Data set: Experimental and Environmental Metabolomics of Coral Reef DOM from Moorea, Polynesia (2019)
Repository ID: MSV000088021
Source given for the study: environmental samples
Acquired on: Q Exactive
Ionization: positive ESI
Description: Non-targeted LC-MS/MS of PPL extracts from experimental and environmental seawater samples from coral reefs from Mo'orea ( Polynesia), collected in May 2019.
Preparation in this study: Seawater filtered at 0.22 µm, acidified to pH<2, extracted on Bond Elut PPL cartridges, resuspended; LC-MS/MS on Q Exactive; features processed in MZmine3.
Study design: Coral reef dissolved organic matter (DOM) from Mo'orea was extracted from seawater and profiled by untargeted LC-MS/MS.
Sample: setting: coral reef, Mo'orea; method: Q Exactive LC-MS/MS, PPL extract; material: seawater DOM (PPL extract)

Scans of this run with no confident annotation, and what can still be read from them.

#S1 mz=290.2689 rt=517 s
m=81.0689 h=1, m=85.0637 h=2, m=86.0589 h=1,
m=88.0746 h=6, m=95.0479 h=2, m=95.0843 h=1,
m=105.0323 h=2, m=109.0635 h=1, m=118.0862 h=3 <C5H12NO2+>,
m=119.0492 h=2, m=122.0812 h=6 <C4H12NO3+>, m=127.0753 h=1,
m=145.0862 h=1, m=153.0912 h=1, m=159.1170 h=1,
m=242.2480 h=38 <C15H32NO+ (CH4O2 lost)>, m=254.2477 h=2 <C16H32NO+ (2 H2O lost)>, m=255.1402 h=1,
m=272.1709 h=2, m=272.2367 h=1, m=272.2596 h=3,
m=273.1499 h=2, m=290.2694 h=100 <C16H36NO3+ precursor>
Call: Likely formula C16H35NO3 ([M+H]+, ion C16H36NO3+). (p = 0.75).
Candidates for C16H35NO3 [M+H]+, with the chance of each: N,N-bis(2-hydroxyethyl)dodecan-1-amine oxide, CCCCCCCCCCCC[N+]([O-])(CCO)CCO: 0.46; not listed: 0.54

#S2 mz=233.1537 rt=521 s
m=81.0701 h=5 <C6H9+>, m=93.0699 h=5 <C7H9+>, m=95.0856 h=5 <C7H11+>,
m=99.1168 h=4 <C7H15+>, m=105.0700 h=28 <C8H9+>, m=107.0855 h=6 <C8H11+>,
m=109.0649 h=11 <C7H9O+>, m=119.0856 h=9 <C9H11+>, m=121.1012 h=5 <C9H13+>,
m=123.0805 h=7 <C8H11O+>, m=131.0856 h=9 <C10H11+>, m=133.1013 h=9 <C10H13+>,
m=135.0805 h=6 <C9H11O+ (C6H10O lost)>, m=137.0598 h=9 <C8H9O2+ (C7H12 lost)>, m=145.1013 h=14 <C11H13+ (C4H8O2 lost)>,
m=147.0804 h=6 <C10H11O+ (C5H10O lost)>, m=147.1169 h=9 <C11H15+ (C4H6O2 lost)>, m=149.0963 h=6 <C10H13O+ (C5H8O lost)>,
m=157.1014 h=32 <C12H13+ (C3H8O2 lost)>, m=159.1170 h=9 <C12H15+ (C3H6O2 lost)>, m=161.0961 h=7 <C11H13O+ (C4H8O lost)>,
m=163.1118 h=5 <C11H15O+ (C4H6O lost)>, m=171.1175 h=6 <C13H15+ (C2H6O2 lost)>, m=171.1381 h=100,
m=173.0962 h=16 <C12H13O+ (C3H8O lost)>, m=173.1326 h=16 <C13H17+ (C2H4O2 lost)>, m=175.1119 h=27 <C12H15O+ (C3H6O lost)>,
m=187.1119 h=6 <C13H15O+ (C2H6O lost)>, m=187.1483 h=11 <C14H19+ (CH2O2 lost)>, m=189.1275 h=6 <C13H17O+ (C2H4O lost)>,
m=191.1066 h=9 <C12H15O2+ (C3H6 lost)>, m=191.1432 h=15 <C13H19O+ (C2H2O lost)>, m=197.1326 h=14 <C15H17+ (2 H2O lost)>,
m=215.1076 h=15, m=215.1432 h=25 <C15H19O+ (H2O lost)>, m=233.1542 h=40 <C15H21O2+ precursor>
Call: Composition C15H21O2+; not identified further. (p = 1.00)

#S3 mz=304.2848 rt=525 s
m=85.1013 h=3, m=93.0699 h=2, m=107.0855 h=2,
m=113.0597 h=100 <C6H9O2+>, m=122.0812 h=13 <C4H12NO3+>, m=149.0598 h=2,
m=163.0753 h=2, m=167.1067 h=3, m=227.1274 h=2,
m=304.2871 h=19 <C17H38NO3+ precursor>
Call: Best ion formula, uncertain: C17H38NO3+. (p = 0.55).
Candidates for C17H37NO3 [M+H]+, with the chance of each: N,N-bis(2-hydroxyethyl)tridecan-1-amine oxide, CCCCCCCCCCCCC[N+]([O-])(CCO)CCO: 0.44; not listed: 0.56

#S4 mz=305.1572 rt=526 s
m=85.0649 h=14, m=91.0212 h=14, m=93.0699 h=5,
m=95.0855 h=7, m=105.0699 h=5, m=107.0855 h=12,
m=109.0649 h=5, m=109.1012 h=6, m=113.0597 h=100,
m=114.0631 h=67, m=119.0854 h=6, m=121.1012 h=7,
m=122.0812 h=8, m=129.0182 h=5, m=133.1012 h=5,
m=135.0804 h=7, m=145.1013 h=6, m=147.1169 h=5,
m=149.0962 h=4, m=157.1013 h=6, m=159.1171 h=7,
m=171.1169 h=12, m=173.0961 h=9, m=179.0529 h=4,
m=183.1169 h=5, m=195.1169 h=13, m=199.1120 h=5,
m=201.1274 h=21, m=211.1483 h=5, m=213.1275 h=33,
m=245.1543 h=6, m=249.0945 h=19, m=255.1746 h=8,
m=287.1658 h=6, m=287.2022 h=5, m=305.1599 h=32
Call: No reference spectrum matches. No formula scored well. Losses from the precursor: C4H8 to 249.0945. Fragments with one fitting formula: 171.1169 C13H15+, 159.1171 C12H15+, 157.1013 C12H13+, 147.1169 C11H15+, 145.1013 C11H13+, 135.0804 C9H11O+, 122.0812 C4H12NO3+, 121.1012 C9H13+, 119.0854 C9H11+, 113.0597 C6H9O2+, 109.1012 C8H13+, 107.0855 C8H11+, 95.0855 C7H11+, 93.0699 C7H9+, 85.0649 C5H9O+.

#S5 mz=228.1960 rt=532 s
m=99.0440 h=45 <C5H7O2+>, m=130.1590 h=100 <C8H20N+ (C5H6O2 lost)>, m=228.1958 h=16 <C13H26NO2+ precursor>
Call: Likely formula C13H25NO2 ([M+H]+, ion C13H26NO2+). (p = 0.90).
Candidates for C13H25NO2 [M+H]+, with the chance of each: N-octyl-4-oxopentanamide, CCCCCCCCNC(=O)CCC(C)=O: 0.35; not listed: 0.65

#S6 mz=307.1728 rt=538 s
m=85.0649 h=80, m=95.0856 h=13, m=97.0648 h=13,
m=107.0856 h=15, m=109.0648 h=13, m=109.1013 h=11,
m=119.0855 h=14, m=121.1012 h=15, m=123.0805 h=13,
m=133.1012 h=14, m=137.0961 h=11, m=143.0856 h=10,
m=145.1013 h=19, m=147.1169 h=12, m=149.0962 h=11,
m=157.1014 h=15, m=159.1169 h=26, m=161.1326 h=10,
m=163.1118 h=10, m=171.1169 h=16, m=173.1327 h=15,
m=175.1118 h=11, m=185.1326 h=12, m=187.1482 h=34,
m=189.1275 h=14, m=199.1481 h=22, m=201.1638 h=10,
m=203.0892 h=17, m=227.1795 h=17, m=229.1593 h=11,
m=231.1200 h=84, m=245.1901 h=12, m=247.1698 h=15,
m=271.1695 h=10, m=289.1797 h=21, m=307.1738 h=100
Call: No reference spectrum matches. Tentative formulas, best first: C18H27O2S+ 0.81. Under C18H27O2S+: fragments: 271.1695 C18H23O2+, 247.1698 C16H23O2+, 245.1901 C17H25O+, 231.1200 C15H19S+, 229.1593 C16H21O+, 227.1795 C17H23+, 203.0892 C13H15S+, 201.1638 C15H21+, 199.1481 C15H19+, 189.1275 C13H17O+, 187.1482 C14H19+, 185.1326 C14H17+, 175.1118 C12H15O+, 173.1327 C13H17+, 171.1169 C13H15+, 163.1118 C11H15O+, 161.1326 C12H17+, 159.1169 C12H15+, 157.1014 C12H13+, 149.0962 C10H13O+, 147.1169 C11H15+, 145.1013 C11H13+, 143.0856 C11H11+, 137.0961 C9H13O+, 133.1012 C10H13+, 123.0805 C8H11O+, 121.1012 C9H13+, 119.0855 C9H11+, 109.1013 C8H13+, 109.0648 C7H9O+, 107.0856 C8H11+, 97.0648 C6H9O+, 95.0856 C7H11+, 85.0649 C5H9O+.

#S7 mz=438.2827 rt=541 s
m=81.0701 h=3, m=83.0493 h=6 <C5H7O+>, m=85.0651 h=3,
m=93.0699 h=4 <C7H9+>, m=95.0491 h=6 <C6H7O+>, m=95.0856 h=4 <C7H11+>,
m=97.0648 h=3, m=99.0441 h=4 <C5H7O2+>, m=101.0598 h=3,
m=105.0698 h=3, m=107.0856 h=7 <C8H11+>, m=109.0649 h=6 <C7H9O+>,
m=109.1014 h=3, m=119.0492 h=62 <C8H7O+>, m=119.0857 h=3,
m=121.1011 h=4, m=123.0805 h=4, m=125.0960 h=3,
m=131.0856 h=3, m=133.1011 h=3, m=135.0804 h=3,
m=137.0599 h=3, m=145.1013 h=4, m=147.1169 h=3,
m=149.0962 h=15 <C10H13O+>, m=151.1118 h=3, m=159.1170 h=4,
m=165.0914 h=3, m=167.1068 h=12 <C10H15O2+>, m=175.1123 h=3,
m=194.1154 h=4, m=205.1226 h=3, m=219.1016 h=6 <C13H15O3+>,
m=237.1123 h=11 <C13H17O4+>, m=406.2567 h=100 <C21H37NNaO5+ (CH4O lost)>, m=438.2848 h=51 <C22H41NNaO6+ precursor>
Call: Best ion formula, uncertain: C22H41NNaO6+. This ion alone may not settle the call. (p = 0.80)

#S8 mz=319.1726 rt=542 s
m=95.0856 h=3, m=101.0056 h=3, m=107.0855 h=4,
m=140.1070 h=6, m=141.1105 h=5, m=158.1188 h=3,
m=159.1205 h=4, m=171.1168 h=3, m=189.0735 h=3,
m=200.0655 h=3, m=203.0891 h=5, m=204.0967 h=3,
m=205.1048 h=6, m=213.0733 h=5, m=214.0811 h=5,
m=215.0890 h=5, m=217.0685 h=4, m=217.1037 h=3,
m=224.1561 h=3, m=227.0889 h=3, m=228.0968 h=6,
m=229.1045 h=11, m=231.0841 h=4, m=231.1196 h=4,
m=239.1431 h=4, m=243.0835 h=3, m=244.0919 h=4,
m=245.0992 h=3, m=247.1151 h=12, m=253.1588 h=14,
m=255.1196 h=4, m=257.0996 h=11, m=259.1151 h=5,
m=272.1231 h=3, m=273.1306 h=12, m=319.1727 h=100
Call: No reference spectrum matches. No formula scored well. Losses from the precursor: C2H6O to 273.1306. Fragments with one fitting formula: 171.1168 C13H15+, 140.1070 C8H14NO+, 107.0855 C8H11+, 95.0856 C7H11+.

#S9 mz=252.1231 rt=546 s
m=178.0498 h=3, m=196.0604 h=85 <C9H10NO4+ (C4H8 lost)>, m=202.1671 h=4,
m=224.0918 h=88 <C11H14NO4+ (C2H4 lost)>, m=252.1231 h=100 <C13H18NO4+ precursor>
Call: Likely CCOC(=O)c1cc(C(=O)OCC)c(C)nc1C (C13H17NO4, [M+H]+). Class: Pyridines and derivatives. (p = 0.73).
Candidates for C13H17NO4 [M+H]+, with the chance of each: CCOC(=O)c1cc(C(=O)OCC)c(C)nc1C: 0.73; diethyl 2-ethylpyridine-3,5-dicarboxylate, CCOC(=O)c1cnc(CC)c(C(=O)OCC)c1: 0.08; not listed: 0.19

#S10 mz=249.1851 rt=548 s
m=81.0701 h=11 <C6H9+>, m=95.0856 h=15 <C7H11+>, m=107.0856 h=21 <C8H11+>,
m=109.0648 h=12 <C7H9O+>, m=109.1013 h=11 <C8H13+>, m=119.0856 h=17 <C9H11+>,
m=121.1013 h=16 <C9H13+>, m=131.0856 h=13 <C10H11+>, m=133.1013 h=27 <C10H13+>,
m=145.1012 h=16 <C11H13+>, m=147.1170 h=26 <C11H15+>, m=149.0962 h=29 <C10H13O+>,
m=157.1013 h=11, m=159.1170 h=12 <C12H15+ (C4H10O2 lost)>, m=161.0421 h=18,
m=161.0961 h=11 <C11H13O+ (C5H12O lost)>, m=161.1326 h=19 <C12H17+ (C4H8O2 lost)>, m=163.1120 h=14 <C11H15O+ (C5H10O lost)>,
m=163.1482 h=18 <C12H19+ (C4H6O2 lost)>, m=171.1169 h=16 <C13H15+ (C3H10O2 lost)>, m=173.0963 h=10,
m=173.1326 h=22 <C13H17+ (C3H8O2 lost)>, m=175.0578 h=45, m=187.1483 h=14 <C14H19+ (C2H6O2 lost)>,
m=189.0737 h=32, m=189.1277 h=22 <C13H17O+ (C3H8O lost)>, m=189.1638 h=26 <C14H21+ (C2H4O2 lost)>,
m=191.1433 h=11 <C13H19O+ (C3H6O lost)>, m=203.0893 h=12, m=203.1435 h=10 <C14H19O+ (C2H6O lost)>,
m=203.1796 h=22 <C15H23+ (CH2O2 lost)>, m=213.1638 h=12 <C16H21+ (2 H2O lost)>, m=221.1899 h=15 <C15H25O+ (CO lost)>,
m=231.1380 h=23, m=231.1743 h=26 <C16H23O+ (H2O lost)>, m=249.1849 h=100 <C16H25O2+ precursor>
Call: Composition C16H25O2+; not identified further. (p = 1.00)

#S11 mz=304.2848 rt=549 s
m=79.0544 h=1, m=81.0700 h=2 <C6H9+>, m=83.0494 h=2 <C5H7O+>,
m=83.0857 h=1, m=85.0648 h=1, m=85.1013 h=1 <C6H13+>,
m=86.0601 h=2 <C4H8NO+>, m=88.0758 h=7 <C4H10NO+>, m=93.0699 h=1 <C7H9+>,
m=95.0494 h=1, m=95.0855 h=3 <C7H11+>, m=97.0649 h=1,
m=97.1013 h=1, m=100.0758 h=1, m=101.0597 h=1,
m=107.0855 h=1, m=109.1013 h=2 <C8H13+>, m=113.0597 h=1,
m=118.0863 h=6 <C5H12NO2+>, m=121.1012 h=1 <C9H13+>, m=122.0812 h=10 <C4H12NO3+>,
m=123.1168 h=1, m=133.1014 h=1, m=149.0598 h=1,
m=233.1539 h=1, m=238.2529 h=2 <C16H32N+ (CH6O3 lost)>, m=240.2691 h=1,
m=242.2482 h=1, m=250.2532 h=2 <C17H32N+ (3 H2O lost)>, m=251.2368 h=1,
m=256.2636 h=35 <C16H34NO+ (CH4O2 lost)>, m=268.2635 h=12 <C17H34NO+ (2 H2O lost)>, m=286.1862 h=1,
m=286.2761 h=14, m=287.1678 h=2, m=304.2854 h=100 <C17H38NO3+ precursor>
Call: Likely formula C17H37NO3 ([M+H]+, ion C17H38NO3+). (p = 0.76).
Candidates for C17H37NO3 [M+H]+, with the chance of each: N,N-bis(2-hydroxyethyl)tridecan-1-amine oxide, CCCCCCCCCCCCC[N+]([O-])(CCO)CCO: 0.13; not listed: 0.87

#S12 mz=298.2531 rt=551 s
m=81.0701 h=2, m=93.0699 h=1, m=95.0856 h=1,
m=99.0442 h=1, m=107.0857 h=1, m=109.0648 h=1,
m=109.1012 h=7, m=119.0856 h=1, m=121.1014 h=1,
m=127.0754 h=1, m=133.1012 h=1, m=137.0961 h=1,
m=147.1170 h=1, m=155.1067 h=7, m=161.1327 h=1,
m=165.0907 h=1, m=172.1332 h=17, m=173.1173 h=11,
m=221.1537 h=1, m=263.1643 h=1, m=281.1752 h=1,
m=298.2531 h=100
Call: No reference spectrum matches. No formula scored well. Fragments with one fitting formula: 119.0856 C9H11+, 109.1012 C8H13+, 95.0856 C7H11+, 81.0701 C6H9+.

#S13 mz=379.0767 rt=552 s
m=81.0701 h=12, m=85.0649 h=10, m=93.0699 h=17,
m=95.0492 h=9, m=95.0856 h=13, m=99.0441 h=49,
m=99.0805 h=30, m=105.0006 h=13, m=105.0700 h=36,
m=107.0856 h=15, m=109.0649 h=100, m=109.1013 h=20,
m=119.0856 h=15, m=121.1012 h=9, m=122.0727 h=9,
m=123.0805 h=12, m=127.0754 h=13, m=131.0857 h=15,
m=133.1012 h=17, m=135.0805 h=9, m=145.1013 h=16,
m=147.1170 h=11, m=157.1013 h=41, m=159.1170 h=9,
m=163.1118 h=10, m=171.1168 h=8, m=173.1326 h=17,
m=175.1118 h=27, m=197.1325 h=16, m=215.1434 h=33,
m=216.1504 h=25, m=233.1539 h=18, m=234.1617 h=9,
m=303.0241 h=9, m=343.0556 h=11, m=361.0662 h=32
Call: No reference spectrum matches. Tentative formulas, best first: C16H20BrN4O2+ 0.82; C19H20ClO4S+ 0.11. The first would be C16H19BrN4O2 as [M+H]+. Under C16H20BrN4O2+: assigned ions: 361.0662 C16H18BrN4O+, 343.0556 C16H16BrN4+, 303.0241 C13H12BrN4+, 216.1504 C13H18N3+, 175.1118 C12H15O+, 173.1326 C13H17+, 171.1168 C13H15+, 163.1118 C11H15O+, 159.1170 C12H15+, 157.1013 C12H13+, 147.1170 C11H15+, 145.1013 C11H13+, 135.0805 C9H11O+, 133.1012 C10H13+, 131.0857 C10H11+, 127.0754 C7H11O2+, 123.0805 C8H11O+, 121.1012 C9H13+, 119.0856 C9H11+, 109.1013 C8H13+, 109.0649 C7H9O+, 107.0856 C8H11+, 105.0700 C8H9+, 99.0805 C6H11O+, 99.0441 C5H7O2+, 95.0856 C7H11+, 95.0492 C6H7O+, 93.0699 C7H9+, 85.0649 C5H9O+, 81.0701 C6H9+. Losses from the precursor: H2O to 361.0662, 2 H2O to 343.0556.

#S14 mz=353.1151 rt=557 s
m=81.0700 h=4, m=85.0649 h=3, m=93.0700 h=4 <C7H9+>,
m=95.0492 h=4, m=95.0855 h=6 <C7H11+>, m=97.0649 h=4 <C6H9O+>,
m=103.0754 h=100 <C5H11O2+>, m=105.0700 h=3, m=107.0856 h=7 <C8H11+>,
m=109.0649 h=5 <C7H9O+>, m=109.1011 h=5 <C8H13+>, m=111.0805 h=3,
m=119.0855 h=5 <C9H11+>, m=121.1012 h=6 <C9H13+>, m=123.0806 h=4 <C8H11O+>,
m=123.1169 h=3, m=125.0962 h=3, m=131.0857 h=3,
m=133.1012 h=5 <C10H13+>, m=135.0805 h=3, m=135.1169 h=4,
m=137.0960 h=4, m=139.0753 h=3, m=145.1013 h=5 <C11H13+>,
m=147.1171 h=4, m=149.0964 h=6 <C10H13O+>, m=151.1119 h=4 <C10H15O+>,
m=159.1168 h=5 <C12H15+>, m=163.1118 h=7 <C11H15O+>, m=165.0909 h=3,
m=173.1326 h=3, m=175.1119 h=4, m=181.1223 h=3,
m=189.1273 h=3, m=251.0469 h=20 <C12H12O4P+>, m=335.2059 h=3
Call: Best ion formula, uncertain: C17H22O6P+. Class: Organic phosphoric acids and derivatives. A better scan would help confirm this. (p = 0.72).
Candidates for C17H21O6P [M+H]+, with the chance of each: COCCOCCOP(=O)(Oc1ccccc1)Oc1ccccc1 (in silico): 0.12; not listed: 0.88

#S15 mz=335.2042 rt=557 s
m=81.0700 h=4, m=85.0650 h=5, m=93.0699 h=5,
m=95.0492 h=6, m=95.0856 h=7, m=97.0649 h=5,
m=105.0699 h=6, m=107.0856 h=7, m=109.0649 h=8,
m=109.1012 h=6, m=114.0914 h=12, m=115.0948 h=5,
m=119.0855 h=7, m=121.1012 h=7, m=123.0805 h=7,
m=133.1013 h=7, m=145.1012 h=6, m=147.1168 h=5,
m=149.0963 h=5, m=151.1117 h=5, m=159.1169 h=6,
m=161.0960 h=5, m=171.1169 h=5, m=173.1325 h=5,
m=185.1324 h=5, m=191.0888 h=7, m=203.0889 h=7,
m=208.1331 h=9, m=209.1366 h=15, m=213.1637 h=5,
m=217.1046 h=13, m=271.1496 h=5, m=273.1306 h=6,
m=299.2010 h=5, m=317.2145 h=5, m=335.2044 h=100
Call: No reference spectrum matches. No formula scored well. Fragments with one fitting formula: 173.1325 C13H17+, 171.1169 C13H15+, 159.1169 C12H15+, 151.1117 C10H15O+, 149.0963 C10H13O+, 147.1168 C11H15+, 145.1012 C11H13+, 133.1013 C10H13+, 123.0805 C8H11O+, 121.1012 C9H13+, 119.0855 C9H11+, 114.0914 C6H12NO+, 109.1012 C8H13+, 109.0649 C7H9O+, 107.0856 C8H11+, 105.0699 C8H9+, 97.0649 C6H9O+, 95.0856 C7H11+, 95.0492 C6H7O+, 93.0699 C7H9+, 85.0650 C5H9O+, 81.0700 C6H9+.

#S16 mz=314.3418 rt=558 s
m=81.0701 h=1 <C6H9+>, m=83.0857 h=6 <C6H11+>, m=85.0649 h=1,
m=93.0700 h=1, m=95.0855 h=2 <C7H11+>, m=97.0649 h=1,
m=97.1012 h=3 <C7H13+>, m=107.0855 h=1, m=109.0646 h=1,
m=109.1012 h=1, m=111.1169 h=4 <C8H15+>, m=119.0854 h=1,
m=121.1012 h=1, m=125.0598 h=3, m=129.1273 h=1,
m=133.1011 h=1, m=135.1170 h=1, m=137.0964 h=1,
m=149.1325 h=1, m=153.0547 h=6, m=158.1904 h=9 <C10H24N+>,
m=159.1170 h=1, m=186.2217 h=26 <C12H28N+>, m=237.1273 h=1,
m=261.1853 h=1, m=279.1955 h=1, m=279.2313 h=1,
m=314.3415 h=100 <C20H44NO+ precursor>
Call: Best ion formula, uncertain: C20H44NO+. (p = 0.89)
